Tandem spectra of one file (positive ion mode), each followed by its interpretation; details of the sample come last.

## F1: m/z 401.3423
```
81.0709, 6 <C6H9+>
95.0857, 14 <C7H11+>
107.0860, 6 <C8H11+>
109.1018, 8 <C8H13+>
123.1176, 4 <C9H15+>
133.0996, 10
135.1162, 6 <C10H15+>
145.1017, 10 <C11H13+>
147.1164, 5 <C11H15+>
149.1326, 6 <C11H17+>
157.0991, 11
159.1171, 15 <C12H15+>
161.0952, 5 <C11H13O+>
173.1316, 5 <C13H17+>
175.1117, 21 <C12H15O+>
187.1495, 6 <C14H19+>
247.2415, 5 <C18H31+>
253.1977, 6
365.3225, 10 <C27H41+>
383.3315, 27 <C27H43O+>
384.3344, 10
401.3410, 100 <precursor>
```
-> The ion is C27H45O2+. This scan alone may not settle the call. Eluted at 9.4 min.

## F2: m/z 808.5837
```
86.0959, 6 <C5H12N+>
146.9820, 97 <C2H5NaO4P+>
164.9933, 5 <C2H7NaO5P+>
184.0740, 15
265.2534, 4 <C18H33O+>
467.2513, 7 <C23H41NaO6P+>
601.5215, 4
603.5334, 24
604.5396, 12
623.5054, 7
625.5143, 52
626.5167, 24
627.4625, 4
627.5215, 5
747.4899, 8
749.5101, 64 <C41H75NaO8P+>
750.5116, 30
751.4485, 4
751.5148, 6
805.5547, 4
806.5665, 13
808.5815, 100 <precursor>
```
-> The ion is C44H84NNaO8P+. Class: Glycerophospholipids. Eluted at 9.5 min.

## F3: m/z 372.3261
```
103.0554, 6 <C8H7+>
105.0338, 3 <C7H5O+>
115.0542, 5 <C9H7+>
116.0614, 2
121.0633, 2
130.0651, 38 <C9H8N+>
131.0491, 2
131.0696, 5
148.0761, 58 <C9H10NO+>
149.0783, 5
158.1012, 1
352.3908, 2
372.3260, 100 <precursor>
```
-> Likely formula C25H41NO ([M+H]+, ion C25H42NO+). Eluted at 9.6 min.
Candidates for C25H41NO [M+H]+, with the chance of each: N-hexadecyl-3-phenylprop-2-enamide, CCCCCCCCCCCCCCCCNC(=O)C=Cc1ccccc1, p=0.21; CCCCCCCCCCCCCCCC[N+]([O-])=CC=Cc1ccccc1 (in silico), p=0.15; none of these, p=0.64

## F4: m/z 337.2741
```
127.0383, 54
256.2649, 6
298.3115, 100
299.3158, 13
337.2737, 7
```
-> Best ion formula, uncertain: C21H37O3+. Possibly formed in the source. Much of the strong signal is not assigned to this ion. Eluted at 9.6 min.

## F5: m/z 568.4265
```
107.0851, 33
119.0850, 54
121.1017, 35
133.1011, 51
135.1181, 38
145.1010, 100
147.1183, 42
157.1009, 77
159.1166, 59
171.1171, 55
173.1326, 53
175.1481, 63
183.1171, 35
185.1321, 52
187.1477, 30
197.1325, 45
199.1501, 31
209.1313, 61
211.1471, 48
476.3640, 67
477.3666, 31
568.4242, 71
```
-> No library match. Candidate ion formulas, none certain: C36H59NO2P+ (score 0.09, explains 100%). Low-mass fragments fit 173.1326 C13H17+, 171.1171 C13H15+, 145.1010 C11H13+, 135.1181 C10H15+, 133.1011 C10H13+, 121.1017 C9H13+. Eluted at 9.7 min.

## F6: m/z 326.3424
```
88.0771, 6 <C4H10NO+>
130.1232, 3 <C7H16NO+>
284.2938, 26 <C18H38NO+>
285.2989, 4
326.3422, 100 <precursor>
```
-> Likely formula C21H43NO ([M+H]+, ion C21H44NO+). Class: Fatty Acyls. Eluted at 9.7 min.
Candidates for C21H43NO [M+H]+, with the chance of each: N-propyloctadecanamide, CCCCCCCCCCCCCCCCCC(=O)NCCC, p=0.44; none of these, p=0.56

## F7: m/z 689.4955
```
184.0705, 1
236.1664, 1
321.2419, 1
335.2181, 5 <C18H32NaO4+>
336.2228, 2
355.2818, 1
377.2648, 1 <C21H38NaO4+>
391.2437, 3 <C21H36NaO5+>
392.2442, 1
687.4757, 1
689.4954, 100 <precursor>
```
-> Likely formula C39H70O8 ([M+Na]+, ion C39H70NaO8+). Eluted at 9.8 min.

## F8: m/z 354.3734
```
88.0752, 2 <C4H10NO+>
100.0794, 2
146.0613, 2
284.2950, 39 <C18H38NO+>
285.3007, 6
286.3043, 2
354.3734, 100 <precursor>
```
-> Likely formula C23H47NO ([M+H]+, ion C23H48NO+). Class: Fatty Acyls. Eluted at 10.1 min.
Candidates for C23H47NO [M+H]+, with the chance of each: amylamine-C18:0, CCCCCCCCCCCCCCCCCC(=O)NCCCCC, p=0.30; N-(3-methylbutyl)octadecanamide, CCCCCCCCCCCCCCCCCC(=O)NCCC(C)C, p=0.14; CCCCCNC(=O)CCCCCCCCCCCCCCC(C)C (in silico), p=0.05; CCCCCCCCCCCCCCCCCC(=O)NCC(C)CC (in silico), p=0.04; none of these, p=0.47

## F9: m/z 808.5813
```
86.0976, 3
146.9814, 59 <C2H5NaO4P+>
164.9917, 3
184.0732, 100
185.0777, 7
207.9985, 2
326.3040, 6 <C20H40NO2+>
385.2811, 2
465.2356, 3
524.3102, 3
603.5356, 17
604.5338, 10
625.5139, 45
626.5175, 19
627.5245, 6
671.5050, 7
749.4288, 4
749.5103, 53 <C41H75NaO8P+>
750.5123, 18
751.5130, 4
806.5552, 4
808.5824, 78 <precursor>
```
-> Best ion formula, uncertain: C44H84NNaO8P+. Class: Glycerophospholipids. This scan alone may not settle the call. Eluted at 10.1 min.

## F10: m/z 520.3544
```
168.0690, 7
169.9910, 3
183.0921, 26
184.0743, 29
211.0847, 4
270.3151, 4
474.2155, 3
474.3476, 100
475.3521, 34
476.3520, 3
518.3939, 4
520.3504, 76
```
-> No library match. Candidate ion formulas, none certain: C29H50N3O3S+ (score 0.16, explains 86%). Precursor loses CH2O2 to 474.3476. Eluted at 10.1 min.

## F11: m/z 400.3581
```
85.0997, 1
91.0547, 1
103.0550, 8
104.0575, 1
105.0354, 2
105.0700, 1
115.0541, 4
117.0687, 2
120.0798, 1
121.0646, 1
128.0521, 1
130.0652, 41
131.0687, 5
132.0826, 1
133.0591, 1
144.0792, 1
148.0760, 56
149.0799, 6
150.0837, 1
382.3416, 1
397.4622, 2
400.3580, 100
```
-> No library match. Candidate ion formulas, none certain: C27H46NO+ (score 0.81, explains 63%). The first would be C27H45NO as [M+H]+. If C27H46NO+: fragments: 148.0760 C9H10NO+, 130.0652 C9H8N+, 115.0541 C9H7+, 103.0550 C8H7+. Eluted at 10.2 min.

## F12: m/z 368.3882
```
97.1009, 4 <C7H13+>
172.1705, 14 <C10H22NO+>
200.2015, 6 <C12H26NO+>
203.0576, 4
256.2653, 12 <C16H34NO+>
368.3893, 100 <precursor>
```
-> Likely formula C24H49NO ([M+H]+, ion C24H50NO+). Class: Fatty Acyls. Eluted at 10.3 min.
Candidates for C24H49NO [M+H]+, with the chance of each: N-octylhexadecanamide, CCCCCCCCCCCCCCCC(=O)NCCCCCCCC, p=0.30; N-dodecyldodecanamide, CCCCCCCCCCCCNC(=O)CCCCCCCCCCC, p=0.12; N-tetradecyldecanamide, CCCCCCCCCCCCCCNC(=O)CCCCCCCCC, p=0.11; 14-methyl-N-octylpentadecanamide, CCCCCCCCNC(=O)CCCCCCCCCCCCC(C)C, p=0.03; none of these, p=0.44

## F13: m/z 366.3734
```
83.0866, 27 <C6H11+>
97.0650, 21 <C6H9O+>
97.1008, 44 <C7H13+>
100.0758, 39 <C5H10NO+>
107.0860, 31 <C8H11+>
109.0976, 18
111.0796, 20 <C7H11O+>
111.1167, 26 <C8H15+>
114.0920, 23 <C6H12NO+>
121.0985, 23
125.0990, 20
128.1066, 22 <C7H14NO+>
135.1161, 32 <C10H15+>
139.1144, 22
142.1244, 17
144.1379, 100 <C8H18NO+>
149.1343, 41
156.1380, 17 <C9H18NO+>
198.1863, 16 <C12H24NO+>
331.3351, 28 <C24H43+>
349.3483, 25 <C24H45O+>
366.3741, 57 <precursor>
```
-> Tentatively the lipid FA 24:1 amide (C24H47NO, [M+H]+). Eluted at 10.3 min.

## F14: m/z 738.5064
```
81.0694, 4
95.0841, 4
121.1009, 4 <C9H13+>
133.1032, 5
184.0746, 16
185.0749, 3
203.1796, 8 <C15H23+>
237.2221, 7 <C16H29O+>
264.2704, 3
269.2283, 3
311.2584, 39 <C19H35O3+>
312.2648, 5
313.2684, 3
330.2769, 6
361.2721, 3
597.4857, 100
598.4915, 40
599.4986, 14
600.4997, 5
601.5181, 5 <C39H69O4+>
603.5212, 3
735.5640, 4
```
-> The ion is C41H73NO8P+. Class: Glycerophospholipids. Eluted at 10.4 min.

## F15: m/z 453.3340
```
187.0365, 100 <C9H8NaO3+>
188.0376, 11
205.0449, 10
434.3381, 7
451.4041, 6
453.3327, 25 <precursor>
```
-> Best ion formula, uncertain: C28H46NaO3+. Eluted at 10.4 min.
Candidates for C28H46O3 [M+Na]+, with the chance of each: Cc1c(O)cc2c(c1C=O)OC(C)(CCCC(C)CCCC(C)CCCC(C)C)CC2, p=0.11; Cc1cc(O)c(C=O)c2c1OC(C)(CCCC(C)CCCC(C)CCCC(C)C)CC2, p=0.10; CC(=O)c1c(O)ccc2c1OC(C)(CCCC(C)CCCC(C)CCCC(C)C)CC2, p=0.06; CC(=O)c1cc2c(cc1O)OC(C)(CCCC(C)CCCC(C)CCCC(C)C)CC2, p=0.04; none of these, p=0.69

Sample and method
Source given for the study: food metagenome
MS platform: maXis
Preparation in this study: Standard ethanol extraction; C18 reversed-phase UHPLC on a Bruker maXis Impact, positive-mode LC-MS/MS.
Study design: Untargeted metabolomics of diverse complex food samples, including condiments, sauces, spices and sweeteners, extracted with ethanol. The study is a survey of food chemistry with no designed group comparison.
Material: chicken and gravy baby food
Method: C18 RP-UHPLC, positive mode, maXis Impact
Extract: ethanol
Data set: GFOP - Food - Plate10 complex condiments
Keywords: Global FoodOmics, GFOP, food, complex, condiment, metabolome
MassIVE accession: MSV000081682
